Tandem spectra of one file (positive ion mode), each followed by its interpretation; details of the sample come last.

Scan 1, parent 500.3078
LARGE, above 50% of base peak: 129.102 [C6H13N2O+], 171.113 [C8H15N2O2+], 385.244 [C18H33N4O5+], 272.160 [C12H22N3O4+], 254.149 [C12H20N3O3+], 213.123 [C10H17N2O3+]. MEDIUM, 10-50%: 116.070 [C5H10NO2+], 173.094, 136.076 [C8H10NO+], 281.096, 86.096 [C5H12N+], 84.082 [C5H10N+], 120.079 [C8H10N+], 229.154 [C11H21N2O3+].
Assignment: Ion formula probably C23H42N5O7+. Estimated probability 0.52. Elutes at 3.2 min.

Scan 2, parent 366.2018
LARGE, above 50% of base peak: 136.075 [C8H10NO+]. MEDIUM, 10-50%: 86.097 [C5H12N+], 129.103 [C6H13N2O+], 143.117 [C7H15N2O+], 110.071 [C5H8N3+], 173.129 [C8H17N2O2+], 204.135 [C8H18N3O3+], 120.080 [C8H10N+], 159.090, 84.081 [C5H10N+], 130.087 [C6H12NO2+], 207.111, 147.113 [C6H15N2O2+], 364.187.
Assignment: C18H28N3O5+; most likely C18H27N3O5 as [M+H]+. No structure assigned. Estimated probability 0.72. Elutes at 3.2 min.

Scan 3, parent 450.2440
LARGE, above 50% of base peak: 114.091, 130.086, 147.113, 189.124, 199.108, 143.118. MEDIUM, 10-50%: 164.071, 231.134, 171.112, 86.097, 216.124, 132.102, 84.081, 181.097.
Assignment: Fragments with one fitting formula: 86.097 C5H12N+, 84.081 C5H10N+. No confident formula. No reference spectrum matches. Elutes at 3.2 min.

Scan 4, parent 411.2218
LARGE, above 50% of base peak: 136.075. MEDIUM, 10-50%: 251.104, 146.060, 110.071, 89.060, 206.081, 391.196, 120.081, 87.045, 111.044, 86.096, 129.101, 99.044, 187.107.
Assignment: Fragments with one fitting formula: 120.081 C8H10N+, 89.060 C4H9O2+, 86.096 C5H12N+. No confident formula. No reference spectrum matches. Elutes at 3.3 min.

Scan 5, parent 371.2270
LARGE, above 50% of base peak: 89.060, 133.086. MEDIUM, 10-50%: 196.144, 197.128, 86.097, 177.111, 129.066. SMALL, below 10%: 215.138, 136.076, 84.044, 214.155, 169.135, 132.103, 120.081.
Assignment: Fragments with one fitting formula: 132.103 C6H14NO2+, 120.081 C8H10N+, 89.060 C4H9O2+, 86.097 C5H12N+, 84.044 C4H6NO+. No confident formula. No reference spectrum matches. Elutes at 3.3 min.

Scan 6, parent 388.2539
LARGE, above 50% of base peak: 89.060 [C4H9O2+], 133.086 [C6H13O3+]. MEDIUM, 10-50%: 114.091, 129.102, 177.112 [C8H17O4+], 86.096, 143.118, 132.102, 120.080, 84.081, 146.026, 189.122, 174.112 [C8H16NO3+]. SMALL, below 10%: 110.070.
Assignment: Ion formula probably C16H38NO9+. This scan alone may not settle the call. Estimated probability 0.69. Elutes at 3.3 min.

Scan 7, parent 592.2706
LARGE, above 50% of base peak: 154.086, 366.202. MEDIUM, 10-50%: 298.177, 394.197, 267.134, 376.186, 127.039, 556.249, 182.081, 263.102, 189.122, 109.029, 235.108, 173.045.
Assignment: Mass differences fit 2 H2O to 556.249. Tentative formulas, best first: C25H42N3O13+ 0.13. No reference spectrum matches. Elutes at 3.3 min.

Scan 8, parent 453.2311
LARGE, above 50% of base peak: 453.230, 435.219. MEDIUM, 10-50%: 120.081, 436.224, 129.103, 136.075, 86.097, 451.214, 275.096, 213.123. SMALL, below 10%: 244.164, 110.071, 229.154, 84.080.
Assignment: Mass differences fit H2O to 435.219. Fragments with one fitting formula: 129.103 C6H13N2O+, 120.081 C8H10N+, 86.097 C5H12N+, 84.080 C5H10N+. Tentative formulas, best first: C25H30FN4O3+ 0.16. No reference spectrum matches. Elutes at 3.4 min.

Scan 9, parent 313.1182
LARGE, above 50% of base peak: 193.088. MEDIUM, 10-50%: 169.133, 240.102 [C15H14NO2+ loss of C2H3NO2], 180.081 [C13H10N+], 194.095 [C14H12N+], 208.075 [C14H10NO+], 222.091 [C15H12NO+ loss of C2H5NO3], 86.096, 215.138, 157.133, 155.118, 98.097, 181.087 [C10H13O3+]. SMALL, below 10%: 239.092.
Assignment: C17H17N2O4+; most likely C17H16N2O4 as [M+H]+. No structure assigned. Estimated probability 0.80. Elutes at 3.4 min.
Structure candidates for C17H16N2O4 [M+H]+, most likely first: 0.17 O=C(O)C1Cc2c([nH]c3ccccc23)C(c2ccc(CO)o2)N1 (in silico); 0.04 NC(=O)C1C2C3COC(O3)C(=O)C2C2c3ccccc3C=CN12; 0.79 none of these

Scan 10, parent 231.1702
LARGE, above 50% of base peak: 72.081 [C4H10N+], 86.097 [C5H12N+]. MEDIUM, 10-50%: 189.102, 162.091, 147.066, 172.075, 174.078. SMALL, below 10%: 148.077, 145.070, 160.076, 173.069, 132.101 [C6H14NO2+ loss of C5H9NO], 188.094, 120.080 [C8H10N+].
Assignment: C11H23N2O3+; most likely C11H22N2O3 as [M+H]+. No structure assigned. Likely class: Carboxylic acids and derivatives. Estimated probability 0.86. Elutes at 3.4 min.

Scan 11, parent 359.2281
LARGE, above 50% of base peak: 86.097 [C5H12N+], 200.138 [C9H18N3O2+], 155.118 [C8H15N2O+], 201.124 [C9H17N2O3+], 183.112 [C9H15N2O2+], 141.102 [C7H13N2O+], 120.080 [C8H10N+]. MEDIUM, 10-50%: 156.102 [C8H14NO2+], 123.079 [C8H11O+], 124.087 [C6H10N3+], 110.071 [C5H8N3+], 132.102 [C6H14NO2+], 138.091 [C8H12NO+], 166.085 [C9H12NO2+].
Assignment: Tentatively Asn-Ile-Leu, CCC(C)C(NC(=O)C(N)CC(N)=O)C(=O)NC(CC(C)C)C(=O)O or a related isomer (C16H30N4O5, [M+H]+). Likely class: Polypeptides. Estimated probability 0.52. Elutes at 3.4 min.

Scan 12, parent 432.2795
LARGE, above 50% of base peak: 133.086 [C6H13O3+ from *CCOCCOCCO], 89.060 [C4H9O2+ from *CCOCCO]. MEDIUM, 10-50%: 177.112 [C8H17O4+ from *CCOCCOCCOCCO], 247.111, 415.253 [C18H39O10+ loss of NH3]. SMALL, below 10%: 134.089, 87.044 [C4H7O2+], 215.138, 221.138 [C10H21O5+ from *CCOCCOCCOCCOCCO], 227.103, 86.097, 90.063, 371.225, 70.066.
Assignment: [M+NH4]+ of C18H38O10, probably Nonaethylene glycol, OCCOCCOCCOCCOCCOCCOCCOCCOCCO. Likely class: Organooxygen compounds. Estimated probability 0.85. Elutes at 3.5 min.
Structure candidates for C18H38O10 [M+NH4]+, most likely first: 0.85 Nonaethylene glycol, OCCOCCOCCOCCOCCOCCOCCOCCOCCO; 0.15 none of these

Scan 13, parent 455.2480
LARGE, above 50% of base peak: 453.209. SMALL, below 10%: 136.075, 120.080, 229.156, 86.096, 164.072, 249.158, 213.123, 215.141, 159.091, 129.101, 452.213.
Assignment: Ion formula probably C20H39O11+. This scan alone may not settle the call. Some main peaks are unassigned, so the spectrum may be mixed. Elutes at 3.5 min.

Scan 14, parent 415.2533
LARGE, above 50% of base peak: 89.060 [C4H9O2+ from *CCOCCO], 133.086 [C6H13O3+ from *CCOCCOCCO]. MEDIUM, 10-50%: 177.112 [C8H17O4+ from *CCOCCOCCOCCO]. SMALL, below 10%: 215.138, 86.097, 90.063, 87.045 [C4H7O2+], 183.093, 70.065, 203.102, 173.128, 136.074, 159.111, 134.089.
Assignment: [M+H]+ of C18H38O10, probably Nonaethylene glycol, OCCOCCOCCOCCOCCOCCOCCOCCOCCO. This scan alone may not settle the call. Estimated probability 0.76. Elutes at 3.5 min.
Structure candidates for C18H38O10 [M+H]+, most likely first: 0.76 Nonaethylene glycol, OCCOCCOCCOCCOCCOCCOCCOCCOCCO; 0.24 none of these

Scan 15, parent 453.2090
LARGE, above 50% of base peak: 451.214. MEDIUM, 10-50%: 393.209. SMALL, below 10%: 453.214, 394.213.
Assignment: Ion formula probably C18H38KO10+. This ion alone may not settle the call. Some main peaks are unassigned, so the spectrum may be mixed. Elutes at 3.5 min.

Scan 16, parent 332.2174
LARGE, above 50% of base peak: 173.128 [C8H17N2O2+]. MEDIUM, 10-50%: 86.096 [C5H12N+], 128.107 [C7H14NO+]. SMALL, below 10%: 129.103 [C6H13N2O+], 174.132, 132.101 [C6H14NO2+], 84.081, 201.122, 87.055, 219.134, 245.186.
Assignment: Tentatively Ser-Ile-Leu, CCC(C)C(NC(=O)C(N)CO)C(=O)NC(CC(C)C)C(=O)O or a related isomer (C15H29N3O5, [M+H]+). Likely class: Carboxylic acids and derivatives. Estimated probability 0.51. Elutes at 3.5 min.
Structure candidates for C15H29N3O5 [M+H]+, most likely first: 0.16 Ser-Ile-Ile, CCC(C)C(NC(=O)C(NC(=O)C(N)CO)C(C)CC)C(=O)O; 0.10 Ser-Ile-Leu, CCC(C)C(NC(=O)C(N)CO)C(=O)NC(CC(C)C)C(=O)O; 0.04 Ser-Leu-Leu, CC(C)CC(NC(=O)C(CC(C)C)NC(=O)C(N)CO)C(=O)O; 0.04 Ser-Leu-Ile, CCC(C)C(NC(=O)C(CC(C)C)NC(=O)C(N)CO)C(=O)O; 0.66 none of these

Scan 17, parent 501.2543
LARGE, above 50% of base peak: 245.112 [C10H17N2O5+], 273.107 [C11H17N2O6+]. MEDIUM, 10-50%: 116.070 [C5H10NO2+], 227.102 [C10H15N2O4+], 229.082 [C9H13N2O5+], 274.109, 246.115, 86.097 [C5H12N+], 215.139 [C10H19N2O3+], 229.154 [C11H21N2O3+]. SMALL, below 10%: 255.098 [C11H15N2O5+], 144.067 [C6H10NO3+], 120.080 [C8H10N+], 133.086 [C6H13O3+].
Assignment: C22H37N4O9+; most likely C22H36N4O9 as [M+H]+. No structure assigned. Estimated probability 0.89. Elutes at 3.5 min.
Structure candidates for C22H36N4O9 [M+H]+, most likely first: 0.12 CCC(C)C(NC(=O)C(CCC(=O)O)NC(=O)C(NC(C)=O)C(C)O)C(=O)N1CCCC1C(=O)O (in silico); 0.88 none of these

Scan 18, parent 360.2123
LARGE, above 50% of base peak: 201.123 [C9H17N2O3+]. MEDIUM, 10-50%: 86.096 [C5H12N+], 142.086 [C7H12NO2+], 156.102 [C8H14NO2+], 199.107 [C9H15N2O3+], 141.102 [C7H13N2O+], 183.112 [C9H15N2O2+], 215.138 [C10H19N2O3+], 169.133 [C9H17N2O+], 171.113 [C8H15N2O2+], 120.080 [C8H10N+]. SMALL, below 10%: 149.071 [C8H9N2O+], 132.102 [C6H14NO2+], 202.126.
Assignment: Tentatively Asp-Leu-Ile, CCC(C)C(NC(=O)C(CC(C)C)NC(=O)C(N)CC(=O)O)C(=O)O or a related isomer (C16H29N3O6, [M+H]+). Likely class: Polypeptides. Estimated probability 0.51. Elutes at 3.5 min.
Structure candidates for C16H29N3O6 [M+H]+, most likely first: 0.11 Asp-Ile-Ile, CCC(C)C(NC(=O)C(NC(=O)C(N)CC(=O)O)C(C)CC)C(=O)O; 0.08 Asp-Leu-Ile, CCC(C)C(NC(=O)C(CC(C)C)NC(=O)C(N)CC(=O)O)C(=O)O; 0.07 Asp-Leu-Leu, CC(C)CC(NC(=O)C(CC(C)C)NC(=O)C(N)CC(=O)O)C(=O)O; 0.07 Asp-Ile-Leu, CCC(C)C(NC(=O)C(N)CC(=O)O)C(=O)NC(CC(C)C)C(=O)O; 0.67 none of these

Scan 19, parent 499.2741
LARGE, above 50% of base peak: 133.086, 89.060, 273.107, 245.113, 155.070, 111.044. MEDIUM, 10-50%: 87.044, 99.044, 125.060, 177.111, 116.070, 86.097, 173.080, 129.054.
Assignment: Fragments with one fitting formula: 116.070 C5H10NO2+, 89.060 C4H9O2+, 87.044 C4H7O2+, 86.097 C5H12N+. No confident formula. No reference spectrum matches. Elutes at 3.6 min.

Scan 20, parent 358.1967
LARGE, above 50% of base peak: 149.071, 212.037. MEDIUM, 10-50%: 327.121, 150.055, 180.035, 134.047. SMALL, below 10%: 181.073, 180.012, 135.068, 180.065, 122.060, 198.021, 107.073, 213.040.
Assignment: Likely metal adduct ion. Estimated probability 0.52. Elutes at 3.6 min.

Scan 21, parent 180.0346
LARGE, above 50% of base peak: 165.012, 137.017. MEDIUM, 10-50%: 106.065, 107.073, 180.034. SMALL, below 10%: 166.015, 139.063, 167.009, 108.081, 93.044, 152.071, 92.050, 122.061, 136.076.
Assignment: Fragments with one fitting formula: 106.065 C7H8N+. No confident formula. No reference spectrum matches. Elutes at 3.6 min.

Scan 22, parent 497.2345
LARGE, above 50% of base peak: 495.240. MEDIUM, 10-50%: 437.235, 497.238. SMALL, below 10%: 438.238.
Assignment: Ion formula probably C20H42KO11+. This ion alone may not settle the call. Some main peaks are unassigned, so the spectrum may be mixed. Elutes at 3.6 min.

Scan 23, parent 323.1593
LARGE, above 50% of base peak: 164.070 [C9H10NO2+]. MEDIUM, 10-50%: 136.075 [C8H10NO+], 124.075 [C7H10NO+], 182.081 [C9H12NO3+]. SMALL, below 10%: 165.074, 137.079, 96.080.
Assignment: Ion formula probably C16H23N2O5+. Estimated probability 0.51. Elutes at 3.6 min.

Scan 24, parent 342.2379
LARGE, above 50% of base peak: 229.154 [C11H21N2O3+], 128.107 [C7H14NO+], 86.096 [C5H12N+]. MEDIUM, 10-50%: 245.148 [C11H21N2O4+ loss of C6H11N], 185.129 [C9H17N2O2+], 70.065 [C4H8N+], 100.112 [C6H14N+], 132.101 [C6H14NO2+], 230.158, 183.150 [C10H19N2O+], 199.143 [C10H19N2O2+]. SMALL, below 10%: 213.122 [C10H17N2O3+], 164.071 [C9H10NO2+], 199.180 [C11H23N2O+].
Assignment: Tentatively diprotin A, CCC(C)C(N)C(=O)N1CCCC1C(=O)NC(C(=O)O)C(C)CC or a related isomer (C17H31N3O4, [M+H]+). Likely class: Carboxylic acids and derivatives. Estimated probability 0.66. Elutes at 3.6 min.
Structure candidates for C17H31N3O4 [M+H]+, most likely first: 0.37 diprotin A, CCC(C)C(N)C(=O)N1CCCC1C(=O)NC(C(=O)O)C(C)CC; 0.09 Ile-Pro-Leu, CCC(C)C(N)C(=O)N1CCCC1C(=O)NC(CC(C)C)C(=O)O; 0.07 Leu-Pro-Ile, CCC(C)C(NC(=O)C1CCCN1C(=O)C(N)CC(C)C)C(=O)O; 0.07 CCC(C)C(N)C(=O)N1CCCC1C(=O)NC(C(=O)O)C(C)(C)C; 0.40 none of these

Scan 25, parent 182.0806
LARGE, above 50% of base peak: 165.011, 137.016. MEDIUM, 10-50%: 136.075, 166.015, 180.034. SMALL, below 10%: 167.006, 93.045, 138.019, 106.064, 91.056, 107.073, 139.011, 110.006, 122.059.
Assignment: Ion formula probably C9H12NO3+. Some main peaks are unassigned, so the spectrum may be mixed. Elutes at 3.7 min.

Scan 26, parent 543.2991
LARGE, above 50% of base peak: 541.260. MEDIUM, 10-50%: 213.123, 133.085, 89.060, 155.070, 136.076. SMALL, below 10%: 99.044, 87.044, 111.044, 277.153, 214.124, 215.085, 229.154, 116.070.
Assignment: Composition C24H47O13+; not identified further. This scan alone may not settle the call. Some main peaks are unassigned, so the spectrum may be mixed. Elutes at 3.7 min.

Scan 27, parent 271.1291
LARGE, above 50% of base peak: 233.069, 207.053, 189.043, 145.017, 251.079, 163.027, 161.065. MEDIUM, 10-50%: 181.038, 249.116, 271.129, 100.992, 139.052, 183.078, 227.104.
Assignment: Reads as calcium adduct ion (CaC9H24N2O3Na+). Estimated probability 0.55. Elutes at 3.7 min.

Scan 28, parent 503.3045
LARGE, above 50% of base peak: 89.060 [C4H9O2+ from *CCOCCO], 133.085 [C6H13O3+ from *CCOCCOCCO]. MEDIUM, 10-50%: 177.112 [C8H17O4+ from *CCOCCOCCOCCO], 229.155, 173.128. SMALL, below 10%: 134.089, 120.080, 86.096, 201.123, 70.066, 279.135, 159.093, 87.045 [C4H7O2+], 215.136.
Assignment: [M+H]+ of C22H46O12, probably undecaethylene glycol, OCCOCCOCCOCCOCCOCCOCCOCCOCCOCCOCCO. Likely class: Organooxygen compounds. Estimated probability 0.80. Elutes at 3.7 min.
Structure candidates for C22H46O12 [M+H]+, most likely first: 0.80 undecaethylene glycol, OCCOCCOCCOCCOCCOCCOCCOCCOCCOCCOCCO; 0.20 none of these

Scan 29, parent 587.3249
LARGE, above 50% of base peak: 133.085 [C6H13O3+], 89.060 [C4H9O2+]. MEDIUM, 10-50%: 155.070 [C8H11O3+], 177.111 [C8H17O4+], 99.044 [C5H7O2+], 111.044 [C6H7O2+], 87.044 [C4H7O2+], 213.123, 173.080 [C8H13O4+], 125.059 [C7H9O2+], 287.148 [C14H23O6+], 131.070 [C6H11O3+], 175.096 [C8H15O4+], 199.096 [C10H15O4+].
Assignment: C26H51O14+; most likely C26H50O14 as [M+H]+. No structure assigned. Estimated probability 0.86. Elutes at 3.8 min.
Structure candidates for C26H50O14 [M+H]+, most likely first: 0.09 OCCOCCOCCOCCOCCOC1COC2C(OCCOCCOCCOCCOCCO)COC12 (in silico); 0.04 O=C(CCCCC(=O)OCCOCCOCCOCCOCCO)OCCOCCOCCOCCOCCO (in silico); 0.87 none of these

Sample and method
Source: Homo sapiens
Instrument: maXis
Preparation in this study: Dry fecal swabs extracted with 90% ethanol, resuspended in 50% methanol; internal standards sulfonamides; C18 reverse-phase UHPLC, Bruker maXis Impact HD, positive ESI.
Material: feces (swab extract)
Method: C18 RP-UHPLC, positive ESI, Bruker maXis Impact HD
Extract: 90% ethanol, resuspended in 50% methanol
Title: feeding study
